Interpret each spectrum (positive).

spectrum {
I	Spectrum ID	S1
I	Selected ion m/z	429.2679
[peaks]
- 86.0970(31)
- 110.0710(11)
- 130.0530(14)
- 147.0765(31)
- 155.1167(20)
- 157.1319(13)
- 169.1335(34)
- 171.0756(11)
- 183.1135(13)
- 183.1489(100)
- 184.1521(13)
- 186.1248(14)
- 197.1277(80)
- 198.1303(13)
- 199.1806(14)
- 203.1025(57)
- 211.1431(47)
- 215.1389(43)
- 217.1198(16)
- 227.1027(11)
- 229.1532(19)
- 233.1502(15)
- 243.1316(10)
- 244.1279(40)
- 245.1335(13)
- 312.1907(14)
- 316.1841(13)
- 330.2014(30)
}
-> Best ion formula, uncertain: C20H37N4O6+. (p = 0.59). Eluted at 2.0 min.
Annotated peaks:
  330.2014: C15H28N3O5+ (C5H9NO lost)
  316.1841: C14H26N3O5+ (C6H11NO lost)
  312.1907: C15H26N3O4+ (C5H11NO2 lost)
  244.1279: C10H18N3O4+ (C10H19NO2 lost)
  233.1502: C10H21N2O4+ (C10H16N2O2 lost)
  229.1532: C11H21N2O3+
  227.1027: C10H15N2O4+
  217.1198: C9H17N2O4+
  215.1389: C10H19N2O3+
  211.1431: C11H19N2O2+
  203.1025: C8H15N2O4+
  199.1806: C11H23N2O+
  197.1277: C10H17N2O2+
  186.1248: C8H16N3O2+
  183.1489: C10H19N2O+
  183.1135: C9H15N2O2+
  171.0756: C7H11N2O3+
  169.1335: C9H17N2O+
  157.1319: C8H17N2O+
  155.1167: C8H15N2O+
  147.0765: C5H11N2O3+
  110.0710: C5H8N3+
  86.0970: C5H12N+

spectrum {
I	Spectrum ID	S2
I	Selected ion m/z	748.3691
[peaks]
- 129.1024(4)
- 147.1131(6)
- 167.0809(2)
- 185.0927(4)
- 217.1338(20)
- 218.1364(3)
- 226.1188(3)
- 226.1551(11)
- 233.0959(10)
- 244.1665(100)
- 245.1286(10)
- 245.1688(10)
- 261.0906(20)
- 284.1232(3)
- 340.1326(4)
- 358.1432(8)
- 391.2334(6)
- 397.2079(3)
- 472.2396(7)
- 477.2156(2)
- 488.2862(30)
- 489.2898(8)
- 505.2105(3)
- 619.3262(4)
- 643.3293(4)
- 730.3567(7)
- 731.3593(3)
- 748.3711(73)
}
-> Likely CSCCC(NC(=O)C(N)CCC(=O)O)C(=O)N1CCCC1C(=O)NC(Cc1ccccc1)C(=O)N1CCCC1C(=O)NC(CCCCN)C(=O)O or a close isomer (C35H53N7O9S, [M+H]+). Likely class: Polypeptides. (p = 0.74). Eluted at 3.0 min.
Annotated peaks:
  748.3711: C35H54N7O9S+ precursor
  730.3567: C35H52N7O8S+ (H2O lost)
  245.1286: C14H17N2O2+
  244.1665: C11H22N3O3+
  226.1551: C11H20N3O2+
  217.1338: C13H17N2O+
  185.0927: C8H13N2O3+
  147.1131: C6H15N2O2+
  129.1024: C6H13N2O+
Candidates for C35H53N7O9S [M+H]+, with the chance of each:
  CSCCC(NC(=O)C(N)CCC(=O)O)C(=O)N1CCCC1C(=O)NC(Cc1ccccc1)C(=O)N1CCCC1C(=O)NC(CCCCN)C(=O)O (74%)
  something else (26%)

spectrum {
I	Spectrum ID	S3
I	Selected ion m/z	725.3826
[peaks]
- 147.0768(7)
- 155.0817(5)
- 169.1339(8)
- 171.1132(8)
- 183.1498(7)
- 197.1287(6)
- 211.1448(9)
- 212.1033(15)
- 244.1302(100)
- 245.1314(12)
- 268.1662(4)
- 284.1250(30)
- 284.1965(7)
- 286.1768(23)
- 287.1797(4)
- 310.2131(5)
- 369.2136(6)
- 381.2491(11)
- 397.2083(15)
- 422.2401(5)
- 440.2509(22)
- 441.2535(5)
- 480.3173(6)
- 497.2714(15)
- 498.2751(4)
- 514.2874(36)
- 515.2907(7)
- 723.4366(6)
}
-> C32H53N8O11+; most likely C32H52N8O11 as [M+H]+. No structure assigned. (p = 0.82). Eluted at 3.3 min.
Annotated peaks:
  284.1965: C14H26N3O3+
  212.1033: C9H14N3O3+
  211.1448: C11H19N2O2+
  197.1287: C10H17N2O2+
  183.1498: C10H19N2O+
  171.1132: C8H15N2O2+
  169.1339: C9H17N2O+
  155.0817: C7H11N2O2+
  147.0768: C5H11N2O3+

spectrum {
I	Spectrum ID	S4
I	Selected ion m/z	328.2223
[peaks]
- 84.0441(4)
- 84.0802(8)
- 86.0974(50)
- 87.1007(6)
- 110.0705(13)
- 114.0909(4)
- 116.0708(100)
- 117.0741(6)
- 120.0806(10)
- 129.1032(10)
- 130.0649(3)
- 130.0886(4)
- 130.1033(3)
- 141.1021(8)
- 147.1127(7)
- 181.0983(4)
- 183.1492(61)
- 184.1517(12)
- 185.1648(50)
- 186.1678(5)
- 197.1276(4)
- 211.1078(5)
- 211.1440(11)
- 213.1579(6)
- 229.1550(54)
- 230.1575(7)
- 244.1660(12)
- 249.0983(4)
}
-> Tentatively Diprotin B, CC(C)CC(NC(=O)C1CCCN1C(=O)C(N)C(C)C)C(=O)O or a related isomer (C16H29N3O4, [M+H]+). (p = 0.52). Eluted at 2.1 min.
Annotated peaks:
  244.1660: C11H22N3O3+ (C5H8O lost)
  229.1550: C11H21N2O3+ (C5H9NO lost)
  213.1579: C11H21N2O2+ (C5H9NO2 lost)
  211.1440: C11H19N2O2+ (C5H11NO2 lost)
  211.1078: C10H15N2O3+ (C6H15NO lost)
  185.1648: C10H21N2O+ (C6H9NO3 lost)
  183.1492: C10H19N2O+ (C6H11NO3 lost)
  147.1127: C6H15N2O2+ (C10H15NO2 lost)
  141.1021: C7H13N2O+ (C9H17NO3 lost)
  129.1032: C6H13N2O+ (C10H17NO3 lost)
  120.0806: C8H10N+
  116.0708: C5H10NO2+
  110.0705: C5H8N3+
  86.0974: C5H12N+
  84.0802: C5H10N+
  84.0441: C4H6NO+
Candidates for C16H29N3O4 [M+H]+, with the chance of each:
  Diprotin B, CC(C)CC(NC(=O)C1CCCN1C(=O)C(N)C(C)C)C(=O)O (26%)
  CCC(C)C(NC(=O)C1CCCN1C(=O)C(N)C(C)C)C(=O)O (14%)
  something else (60%)

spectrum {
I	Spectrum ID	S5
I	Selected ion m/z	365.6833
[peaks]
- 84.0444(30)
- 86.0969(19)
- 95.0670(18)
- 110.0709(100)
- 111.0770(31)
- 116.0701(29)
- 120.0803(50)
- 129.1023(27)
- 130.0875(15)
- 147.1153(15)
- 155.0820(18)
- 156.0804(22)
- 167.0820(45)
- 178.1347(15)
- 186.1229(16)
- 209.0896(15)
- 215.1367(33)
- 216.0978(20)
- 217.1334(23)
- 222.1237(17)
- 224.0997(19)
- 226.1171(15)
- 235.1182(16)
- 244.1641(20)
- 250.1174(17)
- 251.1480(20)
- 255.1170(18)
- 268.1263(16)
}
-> Small ions: 116.0701 C5H10NO2+, 86.0969 C5H12N+. Eluted at 3.0 min.

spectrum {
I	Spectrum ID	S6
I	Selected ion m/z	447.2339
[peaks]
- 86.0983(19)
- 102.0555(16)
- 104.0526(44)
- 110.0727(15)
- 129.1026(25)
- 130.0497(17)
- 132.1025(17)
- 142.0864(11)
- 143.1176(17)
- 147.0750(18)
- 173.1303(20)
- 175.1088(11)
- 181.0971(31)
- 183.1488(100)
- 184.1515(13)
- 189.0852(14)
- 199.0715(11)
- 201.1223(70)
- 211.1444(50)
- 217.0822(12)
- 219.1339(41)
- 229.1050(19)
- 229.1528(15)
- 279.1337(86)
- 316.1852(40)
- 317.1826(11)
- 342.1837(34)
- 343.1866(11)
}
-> Small ions: 147.0750 C5H11N2O3+, 102.0555 C4H8NO2+, 86.0983 C5H12N+. Eluted at 2.2 min.

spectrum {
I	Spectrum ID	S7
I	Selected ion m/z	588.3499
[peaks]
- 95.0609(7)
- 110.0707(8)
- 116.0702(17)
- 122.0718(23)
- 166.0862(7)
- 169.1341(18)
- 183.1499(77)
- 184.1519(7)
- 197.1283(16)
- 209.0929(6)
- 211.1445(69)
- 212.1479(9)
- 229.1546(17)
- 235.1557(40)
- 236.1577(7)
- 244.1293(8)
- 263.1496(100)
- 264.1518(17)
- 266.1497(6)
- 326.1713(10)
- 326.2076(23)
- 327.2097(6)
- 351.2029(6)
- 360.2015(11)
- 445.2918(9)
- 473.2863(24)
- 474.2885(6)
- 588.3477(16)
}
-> Best ion formula, uncertain: C29H46N7O6+. This scan alone may not settle the call. (p = 0.56). Eluted at 3.3 min.
Annotated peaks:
  588.3477: C29H46N7O6+ precursor
  266.1497: C13H20N3O3+
  229.1546: C11H21N2O3+
  211.1445: C11H19N2O2+
  209.0929: C10H13N2O3+
  197.1283: C10H17N2O2+
  183.1499: C10H19N2O+
  169.1341: C9H17N2O+
  166.0862: C9H12NO2+
  122.0718: C6H8N3+
  116.0702: C5H10NO2+
  110.0707: C5H8N3+
  95.0609: C5H7N2+

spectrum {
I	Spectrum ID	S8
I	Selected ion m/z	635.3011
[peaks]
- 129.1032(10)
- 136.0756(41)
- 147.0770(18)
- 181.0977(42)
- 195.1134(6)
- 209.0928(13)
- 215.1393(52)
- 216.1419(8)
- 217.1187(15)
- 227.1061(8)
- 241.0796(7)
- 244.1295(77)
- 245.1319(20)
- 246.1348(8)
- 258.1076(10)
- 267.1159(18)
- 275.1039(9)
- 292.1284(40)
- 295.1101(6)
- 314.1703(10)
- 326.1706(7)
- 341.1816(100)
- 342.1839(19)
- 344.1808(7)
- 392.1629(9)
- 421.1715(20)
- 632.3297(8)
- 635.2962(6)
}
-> C29H43N6O10+; most likely C29H42N6O10 as [M+H]+. No structure assigned. Likely class: Carboxylic acids and derivatives. This scan alone may not settle the call. (p = 0.88). Eluted at 2.6 min.
Annotated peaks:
  244.1295: C10H18N3O4+
  215.1393: C10H19N2O3+
  209.0928: C10H13N2O3+
  195.1134: C10H15N2O2+
  181.0977: C9H13N2O2+
  147.0770: C5H11N2O3+
  136.0756: C8H10NO+
  129.1032: C6H13N2O+
Candidates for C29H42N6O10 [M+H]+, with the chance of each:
  CC(C)C(NC(=O)C1CCCN1C(=O)C(CCC(=O)O)NC(=O)C(CCC(N)=O)NC(=O)C(N)Cc1ccc(O)cc1)C(=O)O (in silico) (19%)
  something else (81%)

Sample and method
Source given for the study: environmental samples
Acquired on: maXis
Preparation in this study: C18 reversed-phase UHPLC on a Bruker maXis Impact, positive polarity LC-MS/MS.
Material: bacterial isolate
Setting: cave
Data set: Cave Bacteria Metabolic Profiling
Tags: Cave Bacteria
